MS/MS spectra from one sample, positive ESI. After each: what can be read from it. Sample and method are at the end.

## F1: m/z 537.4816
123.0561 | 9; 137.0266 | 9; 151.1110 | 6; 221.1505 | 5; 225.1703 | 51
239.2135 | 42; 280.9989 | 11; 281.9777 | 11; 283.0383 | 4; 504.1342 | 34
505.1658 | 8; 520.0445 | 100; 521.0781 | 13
Composition C34H65O4+; not identified further. This scan alone may not settle the call. Some main peaks are unassigned, so the spectrum may be mixed. Retention 2641 s.

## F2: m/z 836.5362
91.0538 | 9 (C7H7+); 93.0693 | 7 (C7H9+); 95.0849 | 10 (C7H11+); 109.1003 | 8 (C8H13+); 119.0847 | 5 (C9H11+)
121.1003 | 5 (C9H13+); 124.9992 | 7 (C2H6O4P+); 131.0845 | 5 (C10H11+); 135.1161 | 5 (C10H15+); 145.1000 | 4 (C11H13+)
184.0719 | 100 (C5H15NO4P+); 339.2878 | 4 (C21H39O3+); 369.2076 | 13 (C26H27NO+•); 370.2110 | 12 (C19H33NO4P+); 651.5304 | 6
Likely formula C46H78NO10P ([M+H]+, ion C46H79NO10P+). Class: Glycerophospholipids. This scan alone may not settle the call. Retention 2658 s.

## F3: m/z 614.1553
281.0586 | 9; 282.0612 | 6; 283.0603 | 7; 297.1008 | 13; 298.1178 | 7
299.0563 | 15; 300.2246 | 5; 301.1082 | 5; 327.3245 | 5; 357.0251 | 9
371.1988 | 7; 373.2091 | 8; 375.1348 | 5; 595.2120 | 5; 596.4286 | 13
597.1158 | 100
Unassigned. Retention 2660 s.

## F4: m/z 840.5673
184.0580 | 21; 491.3917 | 6 (C27H55O7+); 512.4323 | 5; 569.4987 | 8; 570.4429 | 9
583.5431 | 6 (C40H71O2+); 626.6149 | 5; 653.5632 | 12; 654.6478 | 15; 655.5734 | 100 (C40H80O4P+ (C6H3NO6 lost))
656.3578 | 9; 668.4080 | 11; 699.6086 | 6; 709.3658 | 6; 753.8533 | 6
778.5248 | 5; 780.7051 | 10; 781.5579 | 31 (C44H80NO8P+•); 794.6624 | 8; 804.5967 | 6
822.7002 | 48; 823.7067 | 6
Tentative composition C46H83NO10P+. Retention 2769 s.

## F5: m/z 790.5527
183.9697 | 49; 185.0119 | 6; 530.5168 | 5; 601.5912 | 12 (C41H77O2+ (CH4NO8P lost)); 603.4554 | 5
605.4980 | 100; 606.4535 | 4; 649.5344 | 45 (C40H73O6+ (C2H8NO4P lost)); 732.5807 | 5; 772.5089 | 19
773.5210 | 5
Tentative composition C42H81NO10P+. Retention 2760 s.

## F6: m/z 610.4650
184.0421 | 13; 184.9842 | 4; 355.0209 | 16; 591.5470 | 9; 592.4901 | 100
Tentative composition C32H67NO7P+. The selected precursor is its M+2 isotope peak. Retention 2708 s.

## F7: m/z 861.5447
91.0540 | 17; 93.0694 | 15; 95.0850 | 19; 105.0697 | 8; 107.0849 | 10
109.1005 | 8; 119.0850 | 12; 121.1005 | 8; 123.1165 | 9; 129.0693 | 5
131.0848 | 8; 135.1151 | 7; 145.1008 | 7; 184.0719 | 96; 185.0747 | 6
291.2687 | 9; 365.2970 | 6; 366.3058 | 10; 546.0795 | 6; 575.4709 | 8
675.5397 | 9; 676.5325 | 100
By mass alone: 145.1008 C11H13+, 131.0848 C10H11+, 129.0693 C10H9+, 123.1165 C9H15+, 121.1005 C9H13+, 119.0850 C9H11+, 109.1005 C8H13+, 107.0849 C8H11+, 105.0697 C8H9+, 95.0850 C7H11+, 93.0694 C7H9+, 91.0540 C7H7+. Retention 2655 s.

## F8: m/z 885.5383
341.1757 | 14; 625.5120 | 100 (C34H74O7P+); 700.6710 | 16; 702.5953 | 6
Tentative composition C47H82O13P+. This scan alone may not settle the call. Retention 2712 s.

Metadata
Source: Mus musculus
Material: lung
Method: LC-MS/MS lipidomics, HSS T3 column, Velos Orbitrap, positive mode
Strain: C57BL/6J
Dataset: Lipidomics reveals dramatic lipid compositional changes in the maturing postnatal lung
